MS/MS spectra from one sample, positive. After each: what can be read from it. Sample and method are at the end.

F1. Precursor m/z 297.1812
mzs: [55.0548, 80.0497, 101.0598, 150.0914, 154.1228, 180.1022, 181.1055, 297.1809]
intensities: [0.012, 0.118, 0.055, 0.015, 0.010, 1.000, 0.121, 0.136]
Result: Tentative composition C15H25N2O4+. This ion alone may not settle the call. Eluted at 139 s.

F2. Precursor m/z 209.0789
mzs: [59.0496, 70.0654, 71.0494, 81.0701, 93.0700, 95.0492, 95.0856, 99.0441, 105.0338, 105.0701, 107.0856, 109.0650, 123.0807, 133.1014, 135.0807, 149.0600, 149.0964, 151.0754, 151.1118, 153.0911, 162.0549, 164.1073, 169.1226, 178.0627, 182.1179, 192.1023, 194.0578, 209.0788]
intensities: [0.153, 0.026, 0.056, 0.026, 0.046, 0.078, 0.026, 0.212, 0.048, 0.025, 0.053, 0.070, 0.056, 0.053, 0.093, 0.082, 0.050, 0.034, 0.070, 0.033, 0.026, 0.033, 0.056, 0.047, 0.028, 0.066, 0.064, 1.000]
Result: Fragments with one fitting formula: 109.0650 C7H9O+, 99.0441 C5H7O2+, 95.0492 C6H7O+, 71.0494 C4H7O+, 59.0496 C3H7O+. Eluted at 134 s.

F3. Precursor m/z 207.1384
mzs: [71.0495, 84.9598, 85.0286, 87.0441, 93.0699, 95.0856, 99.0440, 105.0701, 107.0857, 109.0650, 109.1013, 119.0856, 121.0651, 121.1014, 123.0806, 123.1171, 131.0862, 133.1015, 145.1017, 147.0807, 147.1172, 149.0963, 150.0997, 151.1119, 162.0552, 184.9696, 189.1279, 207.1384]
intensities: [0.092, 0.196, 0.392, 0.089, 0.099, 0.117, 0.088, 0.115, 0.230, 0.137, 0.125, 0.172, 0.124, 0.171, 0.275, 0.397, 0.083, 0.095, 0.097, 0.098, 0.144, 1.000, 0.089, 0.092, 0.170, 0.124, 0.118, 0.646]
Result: C13H19O2+; most likely C13H18O2 as [M+H]+. No structure assigned. Eluted at 139 s.

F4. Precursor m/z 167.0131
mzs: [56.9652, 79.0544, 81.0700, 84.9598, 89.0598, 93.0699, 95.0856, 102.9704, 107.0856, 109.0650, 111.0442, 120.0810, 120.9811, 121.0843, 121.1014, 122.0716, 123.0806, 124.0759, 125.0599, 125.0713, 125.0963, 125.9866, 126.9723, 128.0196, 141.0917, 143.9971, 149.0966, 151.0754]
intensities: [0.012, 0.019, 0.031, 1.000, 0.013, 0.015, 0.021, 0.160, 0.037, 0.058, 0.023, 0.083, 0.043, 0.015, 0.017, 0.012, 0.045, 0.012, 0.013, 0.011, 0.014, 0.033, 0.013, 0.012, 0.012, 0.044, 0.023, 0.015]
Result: Reads as calcium adduct ion (CaC5H7N2O2+). Eluted at 131 s.

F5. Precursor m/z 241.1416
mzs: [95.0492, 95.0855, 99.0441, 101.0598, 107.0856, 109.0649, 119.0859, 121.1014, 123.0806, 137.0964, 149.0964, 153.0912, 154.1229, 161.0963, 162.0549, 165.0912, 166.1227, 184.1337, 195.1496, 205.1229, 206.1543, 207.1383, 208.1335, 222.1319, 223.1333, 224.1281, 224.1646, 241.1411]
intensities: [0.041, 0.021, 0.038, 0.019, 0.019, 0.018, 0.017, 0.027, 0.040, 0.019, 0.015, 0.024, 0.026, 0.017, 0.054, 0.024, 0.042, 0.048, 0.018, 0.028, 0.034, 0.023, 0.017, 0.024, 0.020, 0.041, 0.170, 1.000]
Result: Ion formula C11H22NaO4+; adduct and structure open. This ion alone may not settle the call. Eluted at 135 s.

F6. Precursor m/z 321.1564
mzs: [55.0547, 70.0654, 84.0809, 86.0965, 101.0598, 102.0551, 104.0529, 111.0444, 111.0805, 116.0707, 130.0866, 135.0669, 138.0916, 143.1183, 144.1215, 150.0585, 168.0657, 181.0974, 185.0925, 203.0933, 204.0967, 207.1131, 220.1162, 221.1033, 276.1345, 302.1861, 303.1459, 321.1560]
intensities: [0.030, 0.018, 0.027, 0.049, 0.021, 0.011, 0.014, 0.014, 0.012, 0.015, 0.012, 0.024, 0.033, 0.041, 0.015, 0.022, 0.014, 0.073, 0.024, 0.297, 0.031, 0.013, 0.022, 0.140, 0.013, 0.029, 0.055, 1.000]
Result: Candidate ion formulas, none certain: C15H21N4O4+ (84% of fragment height). The first would be C15H20N4O4 as [M+H]+. Mass differences fit H2O to 303.1459. Fragments with one fitting formula: 143.1183 C7H15N2O+, 138.0916 C8H12NO+, 86.0965 C5H12N+, 84.0809 C5H10N+, 55.0547 C4H7+. Eluted at 131 s.

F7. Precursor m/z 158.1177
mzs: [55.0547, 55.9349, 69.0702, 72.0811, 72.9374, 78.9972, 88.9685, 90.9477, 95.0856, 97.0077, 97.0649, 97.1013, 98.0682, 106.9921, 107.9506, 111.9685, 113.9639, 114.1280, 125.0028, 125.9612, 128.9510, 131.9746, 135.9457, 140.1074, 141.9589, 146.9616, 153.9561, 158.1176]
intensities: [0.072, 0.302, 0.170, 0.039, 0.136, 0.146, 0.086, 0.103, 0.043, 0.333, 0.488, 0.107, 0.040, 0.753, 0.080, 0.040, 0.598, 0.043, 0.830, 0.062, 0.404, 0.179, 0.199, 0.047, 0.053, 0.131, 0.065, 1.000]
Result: Ion formula C8H16NO2+; adduct and structure open. Some main peaks are unassigned, so the spectrum may be mixed. Eluted at 127 s.

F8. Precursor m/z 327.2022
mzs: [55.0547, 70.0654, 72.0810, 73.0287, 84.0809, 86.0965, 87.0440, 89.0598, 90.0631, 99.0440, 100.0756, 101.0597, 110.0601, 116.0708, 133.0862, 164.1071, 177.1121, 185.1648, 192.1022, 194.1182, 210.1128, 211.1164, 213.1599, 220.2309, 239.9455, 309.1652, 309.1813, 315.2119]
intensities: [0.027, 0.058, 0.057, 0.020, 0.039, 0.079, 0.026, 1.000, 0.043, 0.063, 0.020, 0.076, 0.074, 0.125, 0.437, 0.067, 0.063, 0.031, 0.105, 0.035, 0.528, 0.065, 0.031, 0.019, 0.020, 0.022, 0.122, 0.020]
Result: [M+H]+ of C14H30O8: heptaethylene glycol, OCCOCCOCCOCCOCCOCCOCCO. Likely class: Organooxygen compounds. A better scan would help confirm this. Eluted at 135 s.
Possible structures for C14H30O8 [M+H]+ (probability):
heptaethylene glycol, OCCOCCOCCOCCOCCOCCOCCO, p=90%
none of these, p=10%

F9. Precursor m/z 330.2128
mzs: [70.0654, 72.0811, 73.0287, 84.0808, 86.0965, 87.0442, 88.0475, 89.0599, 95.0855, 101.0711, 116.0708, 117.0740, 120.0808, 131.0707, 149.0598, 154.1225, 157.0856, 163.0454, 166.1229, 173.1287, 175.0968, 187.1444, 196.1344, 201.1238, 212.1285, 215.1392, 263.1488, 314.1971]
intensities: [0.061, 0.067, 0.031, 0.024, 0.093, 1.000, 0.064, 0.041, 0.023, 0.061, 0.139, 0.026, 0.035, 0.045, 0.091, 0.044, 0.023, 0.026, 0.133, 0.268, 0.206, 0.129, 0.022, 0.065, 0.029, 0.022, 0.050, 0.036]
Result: Tentative composition C14H28N5O4+. The call may need more than this one scan. Eluted at 126 s.

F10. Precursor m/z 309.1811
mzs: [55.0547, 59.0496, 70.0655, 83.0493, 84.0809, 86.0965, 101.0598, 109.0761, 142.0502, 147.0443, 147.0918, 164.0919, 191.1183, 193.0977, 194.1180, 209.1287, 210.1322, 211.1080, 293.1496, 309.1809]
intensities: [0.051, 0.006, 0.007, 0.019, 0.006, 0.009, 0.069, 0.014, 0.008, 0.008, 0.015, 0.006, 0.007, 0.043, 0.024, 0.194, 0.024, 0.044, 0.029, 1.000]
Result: C16H25N2O4+; most likely C16H24N2O4 as [M+H]+. No structure assigned. A better scan would help confirm this. Eluted at 138 s.

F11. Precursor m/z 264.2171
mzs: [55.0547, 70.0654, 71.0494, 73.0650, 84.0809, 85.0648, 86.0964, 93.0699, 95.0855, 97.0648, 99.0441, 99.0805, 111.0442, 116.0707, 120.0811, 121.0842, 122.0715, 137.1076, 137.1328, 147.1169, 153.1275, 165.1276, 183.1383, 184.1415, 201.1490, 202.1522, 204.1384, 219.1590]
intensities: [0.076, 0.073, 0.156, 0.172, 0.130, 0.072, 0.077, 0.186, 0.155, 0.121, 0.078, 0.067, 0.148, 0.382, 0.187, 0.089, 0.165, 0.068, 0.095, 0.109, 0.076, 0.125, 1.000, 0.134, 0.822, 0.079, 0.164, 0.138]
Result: Tentative composition C13H30NO4+. Eluted at 136 s.

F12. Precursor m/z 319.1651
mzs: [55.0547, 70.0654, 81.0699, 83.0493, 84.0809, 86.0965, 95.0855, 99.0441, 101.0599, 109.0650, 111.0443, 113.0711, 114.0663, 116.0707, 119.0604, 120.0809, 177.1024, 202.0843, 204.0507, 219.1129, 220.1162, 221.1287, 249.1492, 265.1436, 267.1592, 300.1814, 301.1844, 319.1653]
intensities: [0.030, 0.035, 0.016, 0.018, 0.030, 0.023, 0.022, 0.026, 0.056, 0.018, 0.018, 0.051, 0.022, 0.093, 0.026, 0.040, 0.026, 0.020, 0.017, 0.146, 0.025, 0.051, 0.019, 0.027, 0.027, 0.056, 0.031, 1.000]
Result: C17H23N2O4+; most likely C17H22N2O4 as [M+H]+. No structure assigned. A better scan would help confirm this. Eluted at 139 s.

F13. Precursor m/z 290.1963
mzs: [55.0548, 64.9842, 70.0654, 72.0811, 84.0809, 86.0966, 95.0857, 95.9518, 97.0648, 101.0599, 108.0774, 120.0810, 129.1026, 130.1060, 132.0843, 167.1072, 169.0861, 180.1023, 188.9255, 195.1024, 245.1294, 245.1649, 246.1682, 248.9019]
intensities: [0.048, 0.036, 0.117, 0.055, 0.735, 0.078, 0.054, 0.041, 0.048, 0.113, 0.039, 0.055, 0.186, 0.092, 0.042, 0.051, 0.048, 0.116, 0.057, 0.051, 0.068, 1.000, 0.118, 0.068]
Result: Tentative composition C14H28NO5+. A better scan would help confirm this. Some main peaks are unassigned, so the spectrum may be mixed. Eluted at 131 s.

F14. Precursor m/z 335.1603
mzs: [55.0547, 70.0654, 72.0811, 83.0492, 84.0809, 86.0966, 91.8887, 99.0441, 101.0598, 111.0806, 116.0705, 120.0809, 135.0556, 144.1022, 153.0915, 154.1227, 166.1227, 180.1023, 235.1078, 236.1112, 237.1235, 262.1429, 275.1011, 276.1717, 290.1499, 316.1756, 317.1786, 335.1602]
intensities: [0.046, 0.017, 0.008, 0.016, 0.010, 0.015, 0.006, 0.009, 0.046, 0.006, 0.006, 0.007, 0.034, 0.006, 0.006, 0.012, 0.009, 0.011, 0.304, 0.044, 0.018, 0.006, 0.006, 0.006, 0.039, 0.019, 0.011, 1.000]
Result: C17H23N2O5+; most likely C17H22N2O5 as [M+H]+. No structure assigned. A better scan would help confirm this. Eluted at 140 s.

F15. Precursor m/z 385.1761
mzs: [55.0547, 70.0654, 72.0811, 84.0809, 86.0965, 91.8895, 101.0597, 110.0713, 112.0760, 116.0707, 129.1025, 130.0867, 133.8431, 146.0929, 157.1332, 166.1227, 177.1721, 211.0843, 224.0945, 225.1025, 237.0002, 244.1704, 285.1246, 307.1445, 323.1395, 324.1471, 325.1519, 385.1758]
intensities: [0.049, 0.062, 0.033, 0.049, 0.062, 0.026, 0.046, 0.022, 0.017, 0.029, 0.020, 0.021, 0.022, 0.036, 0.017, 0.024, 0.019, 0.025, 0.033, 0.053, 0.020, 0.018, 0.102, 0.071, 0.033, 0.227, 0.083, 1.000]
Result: Tentative composition C21H25N2O5+. A better scan would help confirm this. Eluted at 135 s.

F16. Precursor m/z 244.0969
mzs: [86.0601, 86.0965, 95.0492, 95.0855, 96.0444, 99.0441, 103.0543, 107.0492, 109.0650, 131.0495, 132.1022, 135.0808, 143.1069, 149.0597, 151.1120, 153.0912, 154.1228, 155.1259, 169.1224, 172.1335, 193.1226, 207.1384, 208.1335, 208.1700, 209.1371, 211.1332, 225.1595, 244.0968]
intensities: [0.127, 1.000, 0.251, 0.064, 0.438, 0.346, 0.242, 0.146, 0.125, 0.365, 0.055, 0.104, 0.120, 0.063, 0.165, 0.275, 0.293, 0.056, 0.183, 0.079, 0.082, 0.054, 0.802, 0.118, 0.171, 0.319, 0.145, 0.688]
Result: Tentative composition C14H14NO3+. Eluted at 136 s.

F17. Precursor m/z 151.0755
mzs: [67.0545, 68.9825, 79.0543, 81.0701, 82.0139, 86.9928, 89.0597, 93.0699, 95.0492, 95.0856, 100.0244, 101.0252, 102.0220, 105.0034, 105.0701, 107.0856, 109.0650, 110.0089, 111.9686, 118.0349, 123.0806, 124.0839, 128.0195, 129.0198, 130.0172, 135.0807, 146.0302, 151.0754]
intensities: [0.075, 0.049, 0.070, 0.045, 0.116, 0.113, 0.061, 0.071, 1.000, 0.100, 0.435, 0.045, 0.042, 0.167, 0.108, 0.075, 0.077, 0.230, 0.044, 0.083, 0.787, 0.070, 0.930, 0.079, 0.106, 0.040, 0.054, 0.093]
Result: Ion formula C9H11O2+; adduct and structure open. Some main peaks are unassigned, so the spectrum may be mixed. Eluted at 135 s.

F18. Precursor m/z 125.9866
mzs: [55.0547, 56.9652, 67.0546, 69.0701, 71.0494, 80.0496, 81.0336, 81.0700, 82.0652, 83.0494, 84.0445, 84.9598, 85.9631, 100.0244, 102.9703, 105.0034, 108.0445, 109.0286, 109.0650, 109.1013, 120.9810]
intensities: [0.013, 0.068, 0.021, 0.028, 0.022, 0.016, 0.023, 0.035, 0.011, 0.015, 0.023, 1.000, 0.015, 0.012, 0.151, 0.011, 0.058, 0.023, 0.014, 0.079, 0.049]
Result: Reads as calcium adduct ion (CaC3H4NO2+). Eluted at 140 s.

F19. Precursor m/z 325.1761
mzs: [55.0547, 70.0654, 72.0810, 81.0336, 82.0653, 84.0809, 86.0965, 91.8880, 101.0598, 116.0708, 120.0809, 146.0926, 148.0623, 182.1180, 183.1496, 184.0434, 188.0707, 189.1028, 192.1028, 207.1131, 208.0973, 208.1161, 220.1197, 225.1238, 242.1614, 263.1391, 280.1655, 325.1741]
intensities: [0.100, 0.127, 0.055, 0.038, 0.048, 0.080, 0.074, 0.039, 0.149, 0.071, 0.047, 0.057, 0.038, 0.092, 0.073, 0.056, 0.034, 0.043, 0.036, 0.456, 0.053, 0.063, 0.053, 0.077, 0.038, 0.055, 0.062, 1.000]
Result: Candidate ion formulas, none certain: C16H25N2O5+ (79% of fragment height). Fragments with one fitting formula: 101.0598 C5H9O2+, 86.0965 C5H12N+, 84.0809 C5H10N+, 70.0654 C4H8N+, 55.0547 C4H7+. Eluted at 127 s.
